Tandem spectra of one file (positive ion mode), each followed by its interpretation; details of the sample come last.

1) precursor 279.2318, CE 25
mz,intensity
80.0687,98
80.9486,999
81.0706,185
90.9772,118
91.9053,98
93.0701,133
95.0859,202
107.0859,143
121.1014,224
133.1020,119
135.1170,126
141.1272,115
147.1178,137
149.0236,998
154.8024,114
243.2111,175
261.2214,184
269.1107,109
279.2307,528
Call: Low-mass fragments fit 147.1178 C11H15+, 135.1170 C10H15+, 133.1020 C10H13+, 121.1014 C9H13+, 107.0859 C8H11+, 95.0859 C7H11+, 93.0701 C7H9+, 81.0706 C6H9+. The spectrum may be mixed. It comes off at 4.4 min.

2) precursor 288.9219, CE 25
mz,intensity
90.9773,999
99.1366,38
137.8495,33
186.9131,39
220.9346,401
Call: Reads as inorganic or metal-containing ion. (p = 0.65). It comes off at 4.5 min.

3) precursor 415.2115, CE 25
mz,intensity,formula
119.0859,999,C9H11+
137.8714,19,
156.9738,19,
213.9477,22,
220.9353,28,
Call: Ion formula probably C24H31O6+. (p = 0.52). It comes off at 4.5 min.
Ranked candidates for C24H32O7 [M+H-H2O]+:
- Schizandrin, COc1cc2c(c(OC)c1OC)-c1c(cc(OC)c(OC)c1OC)CC(C)(O)C(C)C2 (30%)
- not listed (70%)

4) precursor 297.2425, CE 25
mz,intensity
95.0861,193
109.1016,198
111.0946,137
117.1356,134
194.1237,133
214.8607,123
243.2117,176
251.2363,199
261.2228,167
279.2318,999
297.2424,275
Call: Composition C18H33O3+; not identified further. A better scan would help confirm this. It comes off at 4.5 min.

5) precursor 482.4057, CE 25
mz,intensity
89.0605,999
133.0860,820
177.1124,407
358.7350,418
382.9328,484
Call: C25H56NO7+; most likely C25H52O7 as [M+NH4]+. No structure assigned. Class: Organooxygen compounds. A better scan would help confirm this. (p = 0.92). It comes off at 4.5 min.
Ranked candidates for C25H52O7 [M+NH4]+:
- CCCCCCCCCCCCCOCCOCCOCCOCCOCCOCCO (30%)
- CCCCCCCCCCCC(C)OCCOCCOCCOCCOCCOCCO (in silico) (4%)
- CC(C)CCCCCCCCCCOCCOCCOCCOCCOCCOCCO (3%)
- not listed (63%)

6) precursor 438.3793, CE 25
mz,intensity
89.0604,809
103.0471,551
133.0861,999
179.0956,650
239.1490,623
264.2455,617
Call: Ion formula probably C23H52NO6+. A better scan would help confirm this. It comes off at 4.5 min.

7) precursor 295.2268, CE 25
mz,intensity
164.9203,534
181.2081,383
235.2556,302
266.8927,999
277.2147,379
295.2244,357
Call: Ion formula probably C18H31O3+. A better scan would help confirm this. Some main peaks are unassigned, so the spectrum may be mixed. The spectrum may be mixed. It comes off at 4.5 min.

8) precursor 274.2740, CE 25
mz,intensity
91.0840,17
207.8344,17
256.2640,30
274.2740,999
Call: Composition C16H36NO2+; not identified further. It comes off at 4.5 min.

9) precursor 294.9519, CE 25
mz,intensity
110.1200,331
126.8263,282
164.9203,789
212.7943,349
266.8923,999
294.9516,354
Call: Reads as inorganic or metal-containing ion. (p = 0.65) The spectrum may be mixed. It comes off at 4.5 min.

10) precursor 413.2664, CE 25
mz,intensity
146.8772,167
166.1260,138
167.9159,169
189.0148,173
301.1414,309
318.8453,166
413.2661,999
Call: Tentatively Dioctyl Phthalate, CCCCCCCCOC(=O)c1ccccc1C(=O)OCCCCCCCC or a related isomer (C24H38O4, [M+Na]+). It comes off at 4.5 min.

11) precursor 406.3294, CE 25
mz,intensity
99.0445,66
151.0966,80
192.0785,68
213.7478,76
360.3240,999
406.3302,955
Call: Ion formula probably C23H45NNaO3+. It comes off at 4.5 min.

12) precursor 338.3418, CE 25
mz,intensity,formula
83.0863,208,C6H11+
88.1126,817,C5H14N+
92.9011,129,
95.0851,146,C7H11+
97.1018,366,C7H13+
109.1023,154,C8H13+
111.1175,132,C8H15+
121.1024,159,C9H13+
125.0205,130,
125.0967,131,C8H13O+
149.1320,236,
303.3035,204,
321.3149,269,
338.3422,999,C22H44NO+ (precursor)
Call: Likely the lipid FA 22:1 amide (C22H43NO, [M+H]+). (p = 0.81). It comes off at 4.5 min.

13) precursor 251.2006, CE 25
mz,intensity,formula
79.0550,126,C6H7+
81.0706,130,C6H9+
85.1017,175,C6H13+
93.0705,165,C7H9+
95.0861,234,C7H11+
97.0651,149,C6H9O+
97.1022,91,C7H13+
99.0814,131,C6H11O+
107.0859,111,C8H11+
109.0652,97,C7H9O+
109.1015,167,C8H13+
113.0965,148,C7H13O+
119.0860,153,C9H11+
121.1017,161,C9H13+
123.0806,95,C8H11O+
127.1117,144,C8H15O+
133.1011,192,C10H13+
135.1171,131,C10H15+
141.1277,128,C9H17O+
145.1015,100,
147.1163,131,
149.1326,102,C11H17+
159.1164,98,
215.1793,363,
223.9769,222,
233.1905,270,C16H25O+ loss of H2O
241.9879,867,
251.2014,999,C16H27O2+ (precursor)
Call: Composition C16H27O2+; not identified further. (p = 0.91). It comes off at 4.5 min.

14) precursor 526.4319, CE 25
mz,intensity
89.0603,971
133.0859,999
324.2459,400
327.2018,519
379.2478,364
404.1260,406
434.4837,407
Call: C27H60NO8+; most likely C27H56O8 as [M+NH4]+. No structure assigned. It comes off at 4.5 min.

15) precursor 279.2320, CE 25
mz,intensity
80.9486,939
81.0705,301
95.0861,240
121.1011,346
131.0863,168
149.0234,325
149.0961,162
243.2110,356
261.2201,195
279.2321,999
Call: Composition C18H31O2+; not identified further. The spectrum may be mixed. It comes off at 4.6 min.

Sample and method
Species: Homo sapiens
Mass spectrometer: Thermo Q Exactive Orbitrap
Genotype: STBD1 knockdown (shSTBD1)
Method: positive ion mode
Material: renal cancer cells
Strain: RCC4
Extract: methanol-chloroform lipid extraction
Medium: DMEM with 10% fetal bovine serum
Data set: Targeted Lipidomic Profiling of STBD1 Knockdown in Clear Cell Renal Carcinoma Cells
